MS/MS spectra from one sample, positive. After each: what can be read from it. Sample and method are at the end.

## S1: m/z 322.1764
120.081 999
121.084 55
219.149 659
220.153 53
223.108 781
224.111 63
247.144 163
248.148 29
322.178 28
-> Likely Val-Phe-Gly, CC(C)C(N)C(=O)NC(Cc1ccccc1)C(=O)NCC(=O)O or a close isomer (C16H23N3O4, [M+H]+). Likely class: Polypeptides. tR 81 s.
Structure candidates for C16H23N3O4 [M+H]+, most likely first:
  Val-Phe-Gly, CC(C)C(N)C(=O)NC(Cc1ccccc1)C(=O)NCC(=O)O 0.79
  none of these 0.21
Assigned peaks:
  120.081 C8H10N+
  219.149 C13H19N2O+ (C3H5NO3 lost)
  223.108 C11H15N2O3+ (C5H9NO lost)
  247.144 C14H19N2O2+ (C2H5NO2 lost)
  322.178 C16H24N3O4+ (precursor)

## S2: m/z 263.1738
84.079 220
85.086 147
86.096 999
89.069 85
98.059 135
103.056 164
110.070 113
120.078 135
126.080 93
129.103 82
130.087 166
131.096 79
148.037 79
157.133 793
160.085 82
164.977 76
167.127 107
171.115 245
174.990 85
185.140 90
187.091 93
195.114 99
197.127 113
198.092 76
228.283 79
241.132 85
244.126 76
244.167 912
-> By mass alone: 89.069 C3H9N2O+, 86.096 C5H12N+, 84.079 C5H10N+. tR 81 s.

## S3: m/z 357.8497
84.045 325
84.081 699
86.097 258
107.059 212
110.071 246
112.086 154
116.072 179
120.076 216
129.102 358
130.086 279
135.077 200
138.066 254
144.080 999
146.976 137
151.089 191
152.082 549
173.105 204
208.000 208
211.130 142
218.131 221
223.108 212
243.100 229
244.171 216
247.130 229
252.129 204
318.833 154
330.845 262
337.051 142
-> By mass alone: 116.072 C5H10NO2+, 86.097 C5H12N+, 84.081 C5H10N+, 84.045 C4H6NO+. tR 83 s.

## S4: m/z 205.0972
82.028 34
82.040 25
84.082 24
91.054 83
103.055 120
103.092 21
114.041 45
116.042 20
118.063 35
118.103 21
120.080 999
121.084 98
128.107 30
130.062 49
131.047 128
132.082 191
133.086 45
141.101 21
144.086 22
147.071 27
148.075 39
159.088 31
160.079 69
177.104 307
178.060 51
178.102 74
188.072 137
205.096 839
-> [M+H]+ of C11H12N2O2; a weak lead is O=C1CNC(=O)C(Cc2ccccc2)N1 or something close to it. tR 84 s.
Structure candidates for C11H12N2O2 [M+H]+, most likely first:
  O=C1CNC(=O)C(Cc2ccccc2)N1 0.55
  none of these 0.45
Assigned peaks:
  91.054 C7H7+ (C4H6N2O2 lost)
  103.055 C8H7+ (C3H6N2O2 lost)
  120.080 C8H10N+ (C3H3NO2 lost)
  132.082 C9H10N+ (C2H3NO2 lost)
  177.104 C10H13N2O+ (CO lost)
  205.096 C11H13N2O2+ (precursor)

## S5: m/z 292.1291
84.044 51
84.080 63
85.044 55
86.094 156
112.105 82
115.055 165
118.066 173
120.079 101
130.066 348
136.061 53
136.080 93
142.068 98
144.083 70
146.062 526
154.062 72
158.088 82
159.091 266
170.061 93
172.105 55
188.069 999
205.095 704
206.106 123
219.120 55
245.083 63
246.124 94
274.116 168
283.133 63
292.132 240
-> Likely NC(CO)C(=O)NC(Cc1c[nH]c2ccccc12)C(=O)O or a close isomer (C14H17N3O4, [M+H]+). Likely class: Carboxylic acids and derivatives. tR 85 s.
Structure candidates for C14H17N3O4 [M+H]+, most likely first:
  NC(CO)C(=O)NC(Cc1c[nH]c2ccccc12)C(=O)O 0.71
  NC(COC(=O)C(N)Cc1c[nH]c2ccccc12)C(=O)O 0.04
  none of these 0.25
Assigned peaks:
  84.044 C4H6NO+
  84.080 C5H10N+
  115.055 C9H7+ (C5H11N3O4 lost)
  118.066 C8H8N+ (C6H10N2O4 lost)
  120.079 C8H10N+ (C6H8N2O4 lost)
  130.066 C9H8N+ (C5H10N2O4 lost)
  136.061 C4H10NO4+ (C10H8N2 lost)
  159.091 C10H11N2+ (C4H7NO4 lost)
  170.061 C11H8NO+ (C3H10N2O3 lost)
  188.069 C11H10NO2+ (C3H8N2O2 lost)
  205.095 C11H13N2O2+ (C3H5NO2 lost)
  246.124 C13H16N3O2+ (CH2O2 lost)
  274.116 C14H16N3O3+ (H2O lost)

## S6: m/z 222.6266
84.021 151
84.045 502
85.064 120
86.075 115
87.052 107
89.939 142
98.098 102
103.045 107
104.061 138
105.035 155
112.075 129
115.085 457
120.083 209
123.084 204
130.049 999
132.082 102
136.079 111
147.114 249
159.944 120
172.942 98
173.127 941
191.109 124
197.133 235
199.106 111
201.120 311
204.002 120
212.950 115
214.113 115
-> Not annotated. tR 86 s.

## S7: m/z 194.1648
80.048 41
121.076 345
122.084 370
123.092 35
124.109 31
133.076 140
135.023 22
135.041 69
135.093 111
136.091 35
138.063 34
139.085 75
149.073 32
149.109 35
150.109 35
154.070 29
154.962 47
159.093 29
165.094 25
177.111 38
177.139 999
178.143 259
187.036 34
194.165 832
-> Ion C11H20N3+, likely [M+H]+ of C11H19N3; structure open. A better scan would help confirm this. tR 88 s.
Assigned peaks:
  80.048 C5H6N+ (C6H14N2 lost)
  121.076 C7H9N2+ (C4H11N lost)
  135.093 C8H11N2+ (C3H9N lost)
  177.139 C11H17N2+ (NH3 lost)
  194.165 C11H20N3+ (precursor)

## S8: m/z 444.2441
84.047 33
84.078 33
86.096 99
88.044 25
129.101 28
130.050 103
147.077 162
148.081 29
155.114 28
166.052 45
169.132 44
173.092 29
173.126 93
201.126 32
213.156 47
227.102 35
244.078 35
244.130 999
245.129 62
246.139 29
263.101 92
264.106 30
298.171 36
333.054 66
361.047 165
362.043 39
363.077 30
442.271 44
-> Ion C19H34N5O7+, likely [M+H]+ of C19H33N5O7; structure open. A better scan would help confirm this. tR 89 s.
Assigned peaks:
  86.096 C5H12N+
  130.050 C5H8NO3+
  147.077 C5H11N2O3+
  169.132 C9H17N2O+

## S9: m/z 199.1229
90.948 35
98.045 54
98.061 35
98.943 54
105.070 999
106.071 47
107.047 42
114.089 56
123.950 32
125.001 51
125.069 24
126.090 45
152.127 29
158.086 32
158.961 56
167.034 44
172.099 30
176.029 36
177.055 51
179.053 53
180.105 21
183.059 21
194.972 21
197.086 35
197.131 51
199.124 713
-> Composition C13H15N2+; not identified further. A better scan would help confirm this. tR 90 s.
Structure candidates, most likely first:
  1-[(3-methylphenyl)methyl]pyridin-1-ium-2-amine, Cc1cccc(C[n+]2ccccc2N)c1 as [M]+ 0.43
  1-[(3-methylphenyl)methyl]pyridin-4-imine, Cc1cccc(Cn2ccc(=N)cc2)c1 as [M+H]+ 0.14
  none of these 0.43
Assigned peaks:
  105.070 C8H9+ (C5H6N2 lost)
  199.124 C13H15N2+ (precursor)

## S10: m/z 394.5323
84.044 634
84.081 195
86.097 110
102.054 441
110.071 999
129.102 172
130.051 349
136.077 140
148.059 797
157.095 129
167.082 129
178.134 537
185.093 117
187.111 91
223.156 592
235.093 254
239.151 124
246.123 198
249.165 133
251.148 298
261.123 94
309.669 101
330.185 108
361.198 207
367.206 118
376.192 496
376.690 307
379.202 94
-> By mass alone: 102.054 C4H8NO2+, 86.097 C5H12N+, 84.081 C5H10N+. tR 91 s.

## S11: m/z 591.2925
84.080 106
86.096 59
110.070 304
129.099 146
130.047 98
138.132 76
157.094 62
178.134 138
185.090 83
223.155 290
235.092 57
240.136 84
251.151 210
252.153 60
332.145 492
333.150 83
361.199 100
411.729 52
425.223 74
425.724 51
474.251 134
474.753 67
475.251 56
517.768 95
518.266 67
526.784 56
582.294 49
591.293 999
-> By mass alone: 86.096 C5H12N+, 84.080 C5H10N+. tR 92 s.

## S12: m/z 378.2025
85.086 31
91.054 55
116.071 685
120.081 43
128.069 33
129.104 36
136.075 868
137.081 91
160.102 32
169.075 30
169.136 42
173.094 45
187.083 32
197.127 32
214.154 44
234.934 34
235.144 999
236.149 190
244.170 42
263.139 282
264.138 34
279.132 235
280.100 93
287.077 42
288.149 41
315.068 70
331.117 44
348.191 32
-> [M+H]+ of C19H27N3O5; a weak lead is Tyr-Val-Pro, CC(C)C(NC(=O)C(N)Cc1ccc(O)cc1)C(=O)N1CCCC1C(=O)O or something close to it. Likely class: Carboxylic acids and derivatives. tR 95 s.
Structure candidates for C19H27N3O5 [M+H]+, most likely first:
  Val-Tyr-Pro, CC(C)C(N)C(=O)NC(Cc1ccc(O)cc1)C(=O)N1CCCC1C(=O)O 0.27
  Tyr-Val-Pro, CC(C)C(NC(=O)C(N)Cc1ccc(O)cc1)C(=O)N1CCCC1C(=O)O 0.20
  none of these 0.53
Assigned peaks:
  91.054 C7H7+
  116.071 C5H10NO2+
  120.081 C8H10N+
  136.075 C8H10NO+
  214.154 C10H20N3O2+ (C9H8O3 lost)
  235.144 C13H19N2O2+ (C6H9NO3 lost)
  244.170 C16H22NO+ (C3H6N2O4 lost)
  263.139 C14H19N2O3+ (C5H9NO2 lost)
  279.132 C14H19N2O4+ (C5H9NO lost)
  288.149 C19H18N3+ (H10O5 lost)

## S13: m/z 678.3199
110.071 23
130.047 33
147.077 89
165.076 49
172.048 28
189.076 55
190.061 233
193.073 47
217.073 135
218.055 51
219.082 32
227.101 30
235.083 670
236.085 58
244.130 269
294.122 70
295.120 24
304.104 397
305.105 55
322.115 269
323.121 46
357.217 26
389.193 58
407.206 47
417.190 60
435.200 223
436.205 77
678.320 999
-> Tentative composition C29H44N9O10+. tR 95 s.
Assigned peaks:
  147.077 C5H11N2O3+
  190.061 C9H8N3O2+
  218.055 C10H8N3O3+
  678.320 C29H44N9O10+ (precursor)

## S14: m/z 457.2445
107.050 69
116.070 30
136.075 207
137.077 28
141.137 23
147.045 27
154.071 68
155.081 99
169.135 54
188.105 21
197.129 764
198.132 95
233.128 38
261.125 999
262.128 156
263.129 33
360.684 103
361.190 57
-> [M+H]+ of C24H32N4O5; a weak lead is Mabetailiamide, CC(C)C1NC(=O)C2CCCN2C(=O)C(Cc2ccc(O)cc2)NC(=O)C2CCCN2C1=O or something close to it. tR 96 s.
Structure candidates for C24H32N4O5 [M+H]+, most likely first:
  Mabetailiamide, CC(C)C1NC(=O)C2CCCN2C(=O)C(Cc2ccc(O)cc2)NC(=O)C2CCCN2C1=O 0.58
  none of these 0.42
Assigned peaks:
  107.050 C7H7O+
  136.075 C8H10NO+
  154.071 C4H12NO5+
  155.081 C7H11N2O2+
  197.129 C10H17N2O2+

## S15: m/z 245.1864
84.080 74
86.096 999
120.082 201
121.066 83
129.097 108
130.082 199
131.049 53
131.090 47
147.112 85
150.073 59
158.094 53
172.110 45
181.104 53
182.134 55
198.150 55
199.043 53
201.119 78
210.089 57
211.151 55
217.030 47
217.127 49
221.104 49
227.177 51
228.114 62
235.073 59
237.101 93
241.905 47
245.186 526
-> Ion C12H25N2O3+, likely [M+H]+ of C12H24N2O3; structure open. tR 100 s.
Assigned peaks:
  84.080 C5H10N+ (C7H15NO3 lost)
  86.096 C5H12N+ (C7H13NO3 lost)
  120.082 C8H10N+ (C4H15NO3 lost)
  121.066 C8H9O+ (C4H16N2O2 lost)
  131.049 C9H7O+ (C3H18N2O2 lost)
  147.112 C6H15N2O2+ (C6H10O lost)
  198.150 C11H20NO2+ (CH5NO lost)
  227.177 C12H23N2O2+ (H2O lost)
  245.186 C12H25N2O3+ (precursor)

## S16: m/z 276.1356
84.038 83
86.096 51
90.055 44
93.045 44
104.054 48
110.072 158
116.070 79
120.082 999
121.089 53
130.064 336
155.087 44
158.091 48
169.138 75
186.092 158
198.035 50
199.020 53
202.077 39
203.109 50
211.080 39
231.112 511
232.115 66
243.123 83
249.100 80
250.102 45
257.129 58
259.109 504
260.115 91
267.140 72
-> [M+H]+ of C14H17N3O3; a weak lead is Cyclo(S-Phe-S-Gln), NC(=O)CCC1NC(=O)C(Cc2ccccc2)NC1=O or something close to it. Likely class: Carboxylic acids and derivatives. tR 102 s.
Structure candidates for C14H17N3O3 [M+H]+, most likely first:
  Cyclo(S-Phe-S-Gln), NC(=O)CCC1NC(=O)C(Cc2ccccc2)NC1=O 0.69
  none of these 0.31
Assigned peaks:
  86.096 C5H12N+ (C9H6N2O3 lost)
  90.055 C3H8NO2+ (C11H10N2O lost)
  93.045 C5H5N2+ (C9H13NO3 lost)
  110.072 C5H8N3+ (C9H10O3 lost)
  116.070 C5H10NO2+ (C9H8N2O lost)
  120.082 C8H10N+ (C6H8N2O3 lost)
  130.064 C9H8N+ (C5H10N2O3 lost)
  158.091 C6H12N3O2+ (C8H6O lost)
  186.092 C12H12NO+ (C2H6N2O2 lost)
  231.112 C13H15N2O2+ (CH3NO lost)
  259.109 C14H15N2O3+ (NH3 lost)

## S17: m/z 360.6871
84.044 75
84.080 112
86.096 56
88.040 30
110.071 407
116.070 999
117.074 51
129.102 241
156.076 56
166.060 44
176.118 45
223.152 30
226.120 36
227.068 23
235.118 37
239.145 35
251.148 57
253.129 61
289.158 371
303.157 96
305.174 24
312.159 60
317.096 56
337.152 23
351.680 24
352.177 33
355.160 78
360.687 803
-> By mass alone: 116.070 C5H10NO2+, 86.096 C5H12N+, 84.080 C5H10N+. tR 103 s.

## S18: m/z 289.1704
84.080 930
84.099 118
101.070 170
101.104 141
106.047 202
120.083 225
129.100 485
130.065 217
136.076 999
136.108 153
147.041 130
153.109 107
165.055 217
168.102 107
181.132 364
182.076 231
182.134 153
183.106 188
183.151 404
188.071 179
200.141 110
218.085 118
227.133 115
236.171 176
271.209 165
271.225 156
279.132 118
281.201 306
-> By mass alone: 130.065 C9H8N+, 101.070 C4H9N2O+, 84.080 C5H10N+. tR 103 s.

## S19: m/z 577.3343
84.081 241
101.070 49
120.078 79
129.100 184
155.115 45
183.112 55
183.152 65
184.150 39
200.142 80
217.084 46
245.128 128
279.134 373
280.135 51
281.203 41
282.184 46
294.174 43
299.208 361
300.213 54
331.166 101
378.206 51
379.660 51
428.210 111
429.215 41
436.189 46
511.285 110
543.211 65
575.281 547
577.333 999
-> Ion C28H45N6O7+, likely [M+H]+ of C28H44N6O7; structure open. A better scan would help confirm this. tR 103 s.
Assigned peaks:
  84.081 C5H10N+
  101.070 C4H9N2O+
  183.112 C9H15N2O2+
  200.142 C14H18N+
  245.128 C14H17N2O2+
  281.203 C19H25N2+
  282.184 C19H24NO+
  294.174 C10H24N5O5+
  299.208 C14H27N4O3+
  331.166 C18H23N2O4+
  577.333 C28H45N6O7+ (precursor)

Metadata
Organism listed for the study: Escherichia coli
Acquired on: maXis 4G
Preparation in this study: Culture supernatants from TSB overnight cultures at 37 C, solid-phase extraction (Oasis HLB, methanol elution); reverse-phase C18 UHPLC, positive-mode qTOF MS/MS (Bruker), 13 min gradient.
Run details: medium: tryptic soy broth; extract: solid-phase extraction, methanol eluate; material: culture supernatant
Study: AMG Bloom Attack
Accession: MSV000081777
